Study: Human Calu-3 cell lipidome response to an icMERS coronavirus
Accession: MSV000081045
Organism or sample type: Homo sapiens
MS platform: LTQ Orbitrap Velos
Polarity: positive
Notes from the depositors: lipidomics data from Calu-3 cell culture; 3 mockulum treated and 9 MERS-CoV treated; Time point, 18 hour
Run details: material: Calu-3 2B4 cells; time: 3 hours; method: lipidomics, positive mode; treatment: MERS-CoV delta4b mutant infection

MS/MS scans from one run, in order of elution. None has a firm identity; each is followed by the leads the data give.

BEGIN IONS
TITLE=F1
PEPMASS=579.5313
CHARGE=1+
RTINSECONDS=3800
95.0852 56 C7H11+
97.1008 22 C7H13+
109.1009 41 C8H13+
111.1166 11 C8H15+
123.1167 24 C9H15+
137.1324 12 C10H17+
151.1481 5 C11H19+
239.2368 17 C16H31O+
267.2681 10 C18H35O+
579.5334 100 C37H71O4+ precursor
END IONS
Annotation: Ion formula probably C37H71O4+.

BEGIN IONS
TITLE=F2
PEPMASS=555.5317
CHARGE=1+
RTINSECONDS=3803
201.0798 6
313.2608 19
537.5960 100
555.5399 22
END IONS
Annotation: Ion formula probably C35H71O4+. A better scan would help confirm this. Some main peaks are unassigned, so the spectrum may be mixed.

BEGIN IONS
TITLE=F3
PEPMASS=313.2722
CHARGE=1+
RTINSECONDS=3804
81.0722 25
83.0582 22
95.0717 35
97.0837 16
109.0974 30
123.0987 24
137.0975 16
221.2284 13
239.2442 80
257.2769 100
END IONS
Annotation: Ion formula probably C19H37O3+. A better scan would help confirm this. Some main peaks are unassigned, so the spectrum may be mixed.

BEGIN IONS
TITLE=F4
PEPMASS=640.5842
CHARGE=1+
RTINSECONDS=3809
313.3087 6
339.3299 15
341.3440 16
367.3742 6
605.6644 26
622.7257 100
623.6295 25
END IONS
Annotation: Ion formula probably C39H78NO5+. A better scan would help confirm this. Some main peaks are unassigned, so the spectrum may be mixed.

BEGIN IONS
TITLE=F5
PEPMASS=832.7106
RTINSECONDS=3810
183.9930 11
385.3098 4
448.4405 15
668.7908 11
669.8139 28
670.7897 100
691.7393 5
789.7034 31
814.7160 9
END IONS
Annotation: Ion formula probably C48H96NO9+. What was isolated is the M+2 isotope of that ion.

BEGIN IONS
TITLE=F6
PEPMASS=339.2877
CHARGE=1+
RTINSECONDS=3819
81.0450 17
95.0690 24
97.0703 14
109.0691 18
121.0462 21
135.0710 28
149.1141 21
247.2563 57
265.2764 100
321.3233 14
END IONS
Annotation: Ion formula C21H39O3+; adduct and structure open. A better scan would help confirm this. Some main peaks are unassigned, so the spectrum may be mixed.

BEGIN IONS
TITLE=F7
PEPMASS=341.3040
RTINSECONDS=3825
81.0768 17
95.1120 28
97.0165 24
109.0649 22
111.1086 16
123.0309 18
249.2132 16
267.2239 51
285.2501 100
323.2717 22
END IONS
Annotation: Ion formula C21H41O3+; adduct and structure open. A better scan would help confirm this. Some main peaks are unassigned, so the spectrum may be mixed.

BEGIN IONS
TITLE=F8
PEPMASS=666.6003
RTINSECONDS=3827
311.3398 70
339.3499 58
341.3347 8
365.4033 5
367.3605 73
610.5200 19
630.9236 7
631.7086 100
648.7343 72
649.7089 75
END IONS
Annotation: Ion formula probably C41H80NO5+. A better scan would help confirm this. Some main peaks are unassigned, so the spectrum may be mixed.

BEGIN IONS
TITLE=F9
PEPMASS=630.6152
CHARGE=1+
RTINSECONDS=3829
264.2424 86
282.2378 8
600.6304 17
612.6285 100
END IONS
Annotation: Ion formula probably C42H80NO2+. This ion alone may not settle the call. Some main peaks are unassigned, so the spectrum may be mixed.

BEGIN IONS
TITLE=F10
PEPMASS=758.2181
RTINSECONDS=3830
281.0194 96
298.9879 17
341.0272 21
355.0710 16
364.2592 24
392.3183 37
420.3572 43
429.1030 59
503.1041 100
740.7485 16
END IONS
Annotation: Likely siloxane background ion. A better scan would help confirm this. Estimated probability 0.93.

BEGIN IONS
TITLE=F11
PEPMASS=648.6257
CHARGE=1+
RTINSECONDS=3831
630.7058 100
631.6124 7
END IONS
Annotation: Ion formula C42H82NO3+; adduct and structure open. A better scan would help confirm this. Some main peaks are unassigned, so the spectrum may be mixed.

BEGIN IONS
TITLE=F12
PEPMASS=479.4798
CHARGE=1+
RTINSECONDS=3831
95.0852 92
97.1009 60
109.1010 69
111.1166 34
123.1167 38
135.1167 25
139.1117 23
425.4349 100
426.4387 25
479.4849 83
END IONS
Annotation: Ranked ion formulas (unconfirmed): C32H63O2+ 0.86. Assuming C32H63O2+: main product ions: 425.4349 C28H57O2+, 139.1117 C9H15O+, 135.1167 C10H15+, 123.1167 C9H15+, 111.1166 C8H15+, 109.1010 C8H13+, 97.1009 C7H13+, 95.0852 C7H11+.

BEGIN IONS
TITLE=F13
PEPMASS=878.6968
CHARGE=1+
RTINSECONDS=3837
183.9952 100
592.5801 4 C42H74N+
736.7487 8
737.7253 57
818.6827 6
819.6882 12 C50H94NO5P+•
END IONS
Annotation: Probably PC O-44:5, C52H96NO7P, as [M+H]+. This ion alone may not settle the call. Estimated probability 0.81.

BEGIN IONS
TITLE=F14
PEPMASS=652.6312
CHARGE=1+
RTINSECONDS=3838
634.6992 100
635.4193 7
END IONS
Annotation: Likely inorganic or metal-containing ion. Estimated probability 0.65.

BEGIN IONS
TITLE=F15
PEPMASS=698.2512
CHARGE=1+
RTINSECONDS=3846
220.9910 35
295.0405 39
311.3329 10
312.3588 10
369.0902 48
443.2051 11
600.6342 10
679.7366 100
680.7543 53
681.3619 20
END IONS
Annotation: Likely siloxane background ion. A better scan would help confirm this. Estimated probability 0.93.

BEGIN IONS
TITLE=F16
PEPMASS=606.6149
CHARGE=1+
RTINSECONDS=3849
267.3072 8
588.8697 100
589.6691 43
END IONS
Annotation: Ion formula C40H80NO2+; adduct and structure open. A better scan would help confirm this. Some main peaks are unassigned, so the spectrum may be mixed.

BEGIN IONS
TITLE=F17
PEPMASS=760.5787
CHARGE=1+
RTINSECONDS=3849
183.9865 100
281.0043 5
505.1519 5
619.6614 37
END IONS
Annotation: Ion formula probably C42H83NO8P+. A better scan would help confirm this.

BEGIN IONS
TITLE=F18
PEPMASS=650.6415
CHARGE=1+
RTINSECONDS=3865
266.2847 24 C18H36N+
268.3002 32 C18H38N+
269.3033 4
284.2949 46 C18H38NO+
285.2981 6
302.3056 8 C18H40NO2+
614.6239 8 C42H80NO+ (2 H2O lost)
632.6340 100 C42H82NO2+ (H2O lost)
633.6377 38
END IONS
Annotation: Tentatively the lipid Cer 42:1;O2 (C42H83NO3, [M+H]+). Estimated probability 0.65.

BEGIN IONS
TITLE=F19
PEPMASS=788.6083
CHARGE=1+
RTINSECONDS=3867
184.0366 100 C4H11NO5P+
603.7394 20
647.7493 5
770.8334 5
END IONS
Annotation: Ion formula probably C44H87NO8P+. A better scan would help confirm this. Estimated probability 0.71.

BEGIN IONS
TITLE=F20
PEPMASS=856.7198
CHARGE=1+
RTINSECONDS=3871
183.9895 30
184.9900 5
676.7221 22
715.6728 15
769.5790 7
797.6768 14
798.6658 5
813.5751 22
827.3324 6
838.6884 100 C50H94O9+•
END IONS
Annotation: Tentatively the lipid HexCer 44:1;O3 (C50H97NO9, [M+H]+). A better scan would help confirm this. Estimated probability 0.66.

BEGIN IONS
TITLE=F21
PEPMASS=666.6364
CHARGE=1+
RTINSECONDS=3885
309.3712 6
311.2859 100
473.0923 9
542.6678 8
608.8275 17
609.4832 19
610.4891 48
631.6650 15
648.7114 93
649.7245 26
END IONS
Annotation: Ion formula probably C42H84NO4+. Some main peaks are unassigned, so the spectrum may be mixed.

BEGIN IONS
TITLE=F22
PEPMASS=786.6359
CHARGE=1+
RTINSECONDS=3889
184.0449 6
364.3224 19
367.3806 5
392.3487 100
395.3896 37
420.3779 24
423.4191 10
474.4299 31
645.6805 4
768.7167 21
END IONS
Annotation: Ion formula C45H89NO7P+; adduct and structure open. A better scan would help confirm this.

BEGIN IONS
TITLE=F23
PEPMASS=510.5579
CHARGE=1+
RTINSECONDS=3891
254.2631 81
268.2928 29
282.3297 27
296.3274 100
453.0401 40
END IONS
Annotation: Ion formula C34H72NO+; adduct and structure open. A better scan would help confirm this.

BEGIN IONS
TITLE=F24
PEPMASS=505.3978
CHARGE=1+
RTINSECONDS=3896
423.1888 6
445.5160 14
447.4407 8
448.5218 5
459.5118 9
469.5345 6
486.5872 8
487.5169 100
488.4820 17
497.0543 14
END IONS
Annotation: Ion formula probably C30H53N2O4+. A better scan would help confirm this.

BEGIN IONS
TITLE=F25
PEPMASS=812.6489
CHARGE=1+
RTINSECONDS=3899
339.3613 14 C23H47O+
390.3428 11
392.3557 8
418.3858 4
423.4716 4
446.4413 7
474.4350 100
794.7303 13
END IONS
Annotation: Ion formula C47H91NO7P+; adduct and structure open. Likely class: Glycerophospholipids. A better scan would help confirm this. Estimated probability 0.97.

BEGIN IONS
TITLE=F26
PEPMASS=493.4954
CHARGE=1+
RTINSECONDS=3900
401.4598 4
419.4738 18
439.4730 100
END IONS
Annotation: Ion formula C33H65O2+; adduct and structure open. This ion alone may not settle the call. Some main peaks are unassigned, so the spectrum may be mixed.

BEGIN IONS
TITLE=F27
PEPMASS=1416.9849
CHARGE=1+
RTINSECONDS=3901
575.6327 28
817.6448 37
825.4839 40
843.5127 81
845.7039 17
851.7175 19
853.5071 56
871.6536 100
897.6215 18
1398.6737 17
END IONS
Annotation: Ion formula probably C77H144NO17P2+. Some main peaks are unassigned, so the spectrum may be mixed.

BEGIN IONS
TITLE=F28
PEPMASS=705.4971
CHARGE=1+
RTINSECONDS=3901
184.0732 12
327.0777 43 C18H16O4P+
453.2184 88 C27H34O4P+
454.2223 9
579.3591 100 C36H52O4P+
580.3624 12
705.4991 56 C45H70O4P+ precursor
END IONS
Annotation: Ion formula probably C45H70O4P+. Estimated probability 0.67.
Chance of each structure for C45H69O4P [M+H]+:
tris(2-nonylphenyl) phosphate, CCCCCCCCCc1ccccc1OP(=O)(Oc1ccccc1CCCCCCCCC)Oc1ccccc1CCCCCCCCC 9%
tris[2-(7-methyloctyl)phenyl] phosphate, CC(C)CCCCCCc1ccccc1OP(=O)(Oc1ccccc1CCCCCCC(C)C)Oc1ccccc1CCCCCCC(C)C 7%
tris(4-nonylphenyl) phosphate, CCCCCCCCCc1ccc(OP(=O)(Oc2ccc(CCCCCCCCC)cc2)Oc2ccc(CCCCCCCCC)cc2)cc1 7%
CCCCCCC(C)(C)c1ccc(OP(=O)(Oc2ccc(C(C)(C)CCCCCC)cc2)Oc2ccc(C(C)(C)CCCCCC)cc2)cc1 (in silico) 4%
none of these 73%

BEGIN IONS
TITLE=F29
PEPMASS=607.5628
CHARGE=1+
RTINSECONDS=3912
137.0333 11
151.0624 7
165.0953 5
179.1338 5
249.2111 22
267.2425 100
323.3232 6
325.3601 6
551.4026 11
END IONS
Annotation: Ion formula C39H75O4+; adduct and structure open. A better scan would help confirm this.

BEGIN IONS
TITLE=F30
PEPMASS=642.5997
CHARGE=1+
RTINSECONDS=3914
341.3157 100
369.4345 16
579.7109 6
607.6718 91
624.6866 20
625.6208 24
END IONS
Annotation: Ion formula probably C39H80NO5+. A better scan would help confirm this.

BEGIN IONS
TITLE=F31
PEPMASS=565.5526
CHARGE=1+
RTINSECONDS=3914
95.0852 28 C7H11+
97.1009 19 C7H13+
99.1165 12 C7H15+
109.1010 25 C8H13+
111.1166 10 C8H15+
123.1168 16 C9H15+
239.2368 38 C16H31O+
257.2476 12 C16H33O2+
297.2784 24 C19H37O2+
565.5556 100 C37H73O3+ precursor
END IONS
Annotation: Ion formula probably C37H73O3+. This ion alone may not settle the call. Estimated probability 0.52.

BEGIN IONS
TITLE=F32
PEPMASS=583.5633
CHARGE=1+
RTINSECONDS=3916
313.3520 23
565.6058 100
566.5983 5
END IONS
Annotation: Ion formula probably C37H75O4+. A better scan would help confirm this. Some main peaks are unassigned, so the spectrum may be mixed.

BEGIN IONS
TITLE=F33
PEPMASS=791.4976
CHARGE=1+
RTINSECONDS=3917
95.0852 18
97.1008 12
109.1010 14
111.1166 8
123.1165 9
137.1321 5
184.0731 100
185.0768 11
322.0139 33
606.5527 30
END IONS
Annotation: By mass alone: 123.1165 C9H15+, 111.1166 C8H15+, 109.1010 C8H13+, 97.1008 C7H13+, 95.0852 C7H11+.

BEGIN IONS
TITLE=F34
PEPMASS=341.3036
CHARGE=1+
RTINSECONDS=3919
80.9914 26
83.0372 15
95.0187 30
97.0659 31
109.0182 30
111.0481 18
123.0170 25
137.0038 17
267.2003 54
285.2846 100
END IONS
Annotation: Ion formula probably C21H41O3+. Some main peaks are unassigned, so the spectrum may be mixed.
